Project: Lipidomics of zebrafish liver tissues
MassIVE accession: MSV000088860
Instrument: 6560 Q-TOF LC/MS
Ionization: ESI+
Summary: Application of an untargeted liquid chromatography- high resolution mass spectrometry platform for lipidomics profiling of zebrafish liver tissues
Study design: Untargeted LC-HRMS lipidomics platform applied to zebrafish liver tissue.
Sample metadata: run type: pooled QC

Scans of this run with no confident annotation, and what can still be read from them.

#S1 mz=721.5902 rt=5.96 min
184.073 999 C5H15NO4P+
721.587 968 C39H82N2O7P+ precursor
Assignment: Probably SM 34:0;O3, C39H81N2O7P, as [M+H]+. A better scan would help confirm this. (p = 0.77)

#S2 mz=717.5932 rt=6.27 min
184.073 999 C5H15NO4P+
184.895 41
577.501 54
717.595 521 C40H82N2O6P+ precursor
Assignment: Ion C40H82N2O6P+, likely [M+H]+ of C40H81N2O6P; structure open. (p = 0.82)

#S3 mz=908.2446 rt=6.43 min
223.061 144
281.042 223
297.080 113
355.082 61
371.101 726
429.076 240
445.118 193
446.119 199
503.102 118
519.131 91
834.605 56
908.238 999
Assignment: Reads as siloxane background ion. A better scan would help confirm this. (p = 0.93)
